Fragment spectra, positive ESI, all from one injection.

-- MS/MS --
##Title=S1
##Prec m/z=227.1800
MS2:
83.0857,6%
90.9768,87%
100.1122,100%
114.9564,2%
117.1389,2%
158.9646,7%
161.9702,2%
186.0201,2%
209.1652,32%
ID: No confident formula. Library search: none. Elutes at 10.8 min.

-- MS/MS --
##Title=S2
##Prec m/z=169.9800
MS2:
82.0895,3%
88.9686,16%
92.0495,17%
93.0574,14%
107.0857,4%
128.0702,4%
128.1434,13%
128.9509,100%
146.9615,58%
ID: Reads as inorganic or metal-containing ion. (p = 0.80). Elutes at 10.8 min.

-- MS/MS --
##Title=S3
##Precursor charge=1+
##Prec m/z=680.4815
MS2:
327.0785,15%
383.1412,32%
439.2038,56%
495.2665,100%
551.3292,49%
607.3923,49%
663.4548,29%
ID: [M+NH4]+ of C42H63O4P, probably Tris(2,4-di-tert-butylphenyl)phosphate, CC(C)(C)c1ccc(OP(=O)(Oc2ccc(C(C)(C)C)cc2C(C)(C)C)Oc2ccc(C(C)(C)C)cc2C(C)(C)C)c(C(C)(C)C)c1. Likely class: Organic phosphoric acids and derivatives. (p = 0.76). Elutes at 10.9 min.
Annotated peaks: 327.0785 C18H16O4P+; 383.1412 C22H24O4P+; 439.2038 C26H32O4P+; 495.2665 C30H40O4P+ (loss of C12H27N); 551.3292 C34H48O4P+ (loss of C8H19N); 607.3923 C38H56O4P+ (loss of C4H11N); 663.4548 C42H64O4P+ (loss of NH3)
Ranked candidates for C42H63O4P [M+NH4]+: Tris(2,4-di-tert-butylphenyl)phosphate, CC(C)(C)c1ccc(OP(=O)(Oc2ccc(C(C)(C)C)cc2C(C)(C)C)Oc2ccc(C(C)(C)C)cc2C(C)(C)C)c(C(C)(C)C)c1 (76%); other (24%)

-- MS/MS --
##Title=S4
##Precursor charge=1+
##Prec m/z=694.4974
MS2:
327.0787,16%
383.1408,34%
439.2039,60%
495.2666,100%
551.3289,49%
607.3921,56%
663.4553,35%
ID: Neutral losses: CH5N to 663.4553. Formula candidates: C43H69NO4P+ (score 0.08, explains 100%). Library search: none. Elutes at 10.9 min.

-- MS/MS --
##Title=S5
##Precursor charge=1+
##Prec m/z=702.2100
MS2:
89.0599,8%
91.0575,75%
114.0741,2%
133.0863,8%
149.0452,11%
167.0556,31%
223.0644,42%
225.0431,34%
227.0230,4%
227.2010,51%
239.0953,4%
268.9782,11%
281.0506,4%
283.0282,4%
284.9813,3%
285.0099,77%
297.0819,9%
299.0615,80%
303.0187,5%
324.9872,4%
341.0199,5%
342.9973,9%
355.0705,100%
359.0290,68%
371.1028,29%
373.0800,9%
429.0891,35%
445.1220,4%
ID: Reads as siloxane background ion. (p = 0.95). Elutes at 10.9 min.

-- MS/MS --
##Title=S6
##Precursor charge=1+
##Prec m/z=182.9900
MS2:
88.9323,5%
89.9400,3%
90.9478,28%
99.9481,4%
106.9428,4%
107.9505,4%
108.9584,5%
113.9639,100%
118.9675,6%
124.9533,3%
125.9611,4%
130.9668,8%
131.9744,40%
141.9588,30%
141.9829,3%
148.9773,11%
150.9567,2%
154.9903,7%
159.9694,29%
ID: Reads as inorganic or metal-containing ion. (p = 0.80). Elutes at 10.9 min.

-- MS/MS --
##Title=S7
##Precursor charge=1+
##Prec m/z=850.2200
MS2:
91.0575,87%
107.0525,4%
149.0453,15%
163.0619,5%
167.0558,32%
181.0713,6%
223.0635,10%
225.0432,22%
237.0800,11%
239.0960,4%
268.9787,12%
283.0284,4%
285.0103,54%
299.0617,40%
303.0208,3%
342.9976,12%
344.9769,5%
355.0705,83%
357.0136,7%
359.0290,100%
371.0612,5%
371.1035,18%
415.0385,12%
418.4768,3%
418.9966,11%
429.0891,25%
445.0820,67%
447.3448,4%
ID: Reads as siloxane background ion. (p = 0.95). Elutes at 10.9 min.

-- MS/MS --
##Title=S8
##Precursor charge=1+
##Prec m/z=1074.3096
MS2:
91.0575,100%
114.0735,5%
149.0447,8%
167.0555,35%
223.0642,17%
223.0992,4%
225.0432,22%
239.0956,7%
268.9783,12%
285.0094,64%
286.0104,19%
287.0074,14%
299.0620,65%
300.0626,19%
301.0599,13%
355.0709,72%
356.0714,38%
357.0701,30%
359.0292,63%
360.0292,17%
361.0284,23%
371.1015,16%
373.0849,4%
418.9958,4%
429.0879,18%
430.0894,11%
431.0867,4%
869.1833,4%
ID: Reads as siloxane background ion. (p = 0.95). Elutes at 11.0 min.

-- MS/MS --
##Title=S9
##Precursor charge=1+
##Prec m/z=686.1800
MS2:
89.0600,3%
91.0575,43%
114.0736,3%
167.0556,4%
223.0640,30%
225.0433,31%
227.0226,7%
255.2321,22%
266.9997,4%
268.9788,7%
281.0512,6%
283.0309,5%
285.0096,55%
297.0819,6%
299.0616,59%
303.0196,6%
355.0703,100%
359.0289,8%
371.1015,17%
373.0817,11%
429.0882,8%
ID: Reads as siloxane background ion. (p = 0.95). Elutes at 11.0 min.

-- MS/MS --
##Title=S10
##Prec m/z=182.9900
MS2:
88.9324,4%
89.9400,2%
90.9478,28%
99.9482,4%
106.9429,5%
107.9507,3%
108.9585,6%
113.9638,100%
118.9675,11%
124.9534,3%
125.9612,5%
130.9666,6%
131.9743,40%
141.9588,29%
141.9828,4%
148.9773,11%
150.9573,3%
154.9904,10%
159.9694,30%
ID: Reads as inorganic or metal-containing ion. (p = 0.80). Elutes at 11.0 min.

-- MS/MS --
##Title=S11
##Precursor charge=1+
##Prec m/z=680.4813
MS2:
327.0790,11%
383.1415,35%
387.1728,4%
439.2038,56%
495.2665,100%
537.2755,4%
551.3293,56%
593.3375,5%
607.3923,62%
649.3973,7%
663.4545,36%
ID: [M+NH4]+ of C42H63O4P, probably Tris(2,4-di-tert-butylphenyl)phosphate, CC(C)(C)c1ccc(OP(=O)(Oc2ccc(C(C)(C)C)cc2C(C)(C)C)Oc2ccc(C(C)(C)C)cc2C(C)(C)C)c(C(C)(C)C)c1. Likely class: Organic phosphoric acids and derivatives. (p = 0.75). Elutes at 11.0 min.
Annotated peaks: 327.0790 C18H16O4P+; 383.1415 C22H24O4P+; 387.1728 C22H28O4P+; 439.2038 C26H32O4P+; 495.2665 C30H40O4P+ (loss of C12H27N); 551.3293 C34H48O4P+ (loss of C8H19N); 607.3923 C38H56O4P+ (loss of C4H11N); 663.4545 C42H64O4P+ (loss of NH3)
Ranked candidates for C42H63O4P [M+NH4]+: Tris(2,4-di-tert-butylphenyl)phosphate, CC(C)(C)c1ccc(OP(=O)(Oc2ccc(C(C)(C)C)cc2C(C)(C)C)Oc2ccc(C(C)(C)C)cc2C(C)(C)C)c(C(C)(C)C)c1 (75%); other (25%)

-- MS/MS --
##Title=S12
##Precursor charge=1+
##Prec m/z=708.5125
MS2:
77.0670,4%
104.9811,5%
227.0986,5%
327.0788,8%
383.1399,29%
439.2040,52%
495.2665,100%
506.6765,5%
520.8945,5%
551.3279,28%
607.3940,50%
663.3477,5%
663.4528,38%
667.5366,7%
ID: Neutral losses: C2H7N to 663.4528. Formula candidates: C44H71NO4P+ (score 0.16, explains 77%). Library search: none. Elutes at 11.0 min.

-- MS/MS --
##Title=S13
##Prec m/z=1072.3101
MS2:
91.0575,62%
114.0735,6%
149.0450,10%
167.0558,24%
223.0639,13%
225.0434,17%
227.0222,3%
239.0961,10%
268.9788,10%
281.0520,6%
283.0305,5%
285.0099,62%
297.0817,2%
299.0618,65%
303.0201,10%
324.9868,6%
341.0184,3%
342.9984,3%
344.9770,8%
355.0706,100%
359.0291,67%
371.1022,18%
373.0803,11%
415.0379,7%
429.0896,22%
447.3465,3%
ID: Reads as siloxane background ion. (p = 0.95). Elutes at 11.0 min.

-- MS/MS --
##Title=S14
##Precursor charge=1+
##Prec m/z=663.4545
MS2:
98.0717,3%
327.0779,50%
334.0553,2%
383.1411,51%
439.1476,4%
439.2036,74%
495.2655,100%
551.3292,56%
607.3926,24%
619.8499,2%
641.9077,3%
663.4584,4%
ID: [M+H]+ of C42H63O4P, probably Tris(2,4-di-tert-butylphenyl)phosphate, CC(C)(C)c1ccc(OP(=O)(Oc2ccc(C(C)(C)C)cc2C(C)(C)C)Oc2ccc(C(C)(C)C)cc2C(C)(C)C)c(C(C)(C)C)c1. (p = 0.76). Elutes at 11.1 min.
Annotated peaks: 327.0779 C18H16O4P+; 383.1411 C22H24O4P+; 439.2036 C26H32O4P+; 495.2655 C30H40O4P+ (loss of C12H24); 551.3292 C34H48O4P+ (loss of C8H16); 607.3926 C38H56O4P+ (loss of C4H8); 663.4584 precursor
Ranked candidates for C42H63O4P [M+H]+: Tris(2,4-di-tert-butylphenyl)phosphate, CC(C)(C)c1ccc(OP(=O)(Oc2ccc(C(C)(C)C)cc2C(C)(C)C)Oc2ccc(C(C)(C)C)cc2C(C)(C)C)c(C(C)(C)C)c1 (76%); tris(3,5-ditert-butylphenyl) phosphate, CC(C)(C)c1cc(OP(=O)(Oc2cc(C(C)(C)C)cc(C(C)(C)C)c2)Oc2cc(C(C)(C)C)cc(C(C)(C)C)c2)cc(C(C)(C)C)c1 (4%); other (20%)

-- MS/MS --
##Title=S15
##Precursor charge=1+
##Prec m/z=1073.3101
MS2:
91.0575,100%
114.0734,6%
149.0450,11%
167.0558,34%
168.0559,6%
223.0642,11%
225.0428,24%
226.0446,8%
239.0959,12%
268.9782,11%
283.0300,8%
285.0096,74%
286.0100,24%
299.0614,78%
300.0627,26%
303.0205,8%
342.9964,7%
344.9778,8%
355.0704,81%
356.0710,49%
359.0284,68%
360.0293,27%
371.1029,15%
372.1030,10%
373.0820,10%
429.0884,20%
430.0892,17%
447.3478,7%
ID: Reads as siloxane background ion. (p = 0.95). Elutes at 11.1 min.

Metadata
Acquired on: Q Exactive
Run details: run type: blank
Title: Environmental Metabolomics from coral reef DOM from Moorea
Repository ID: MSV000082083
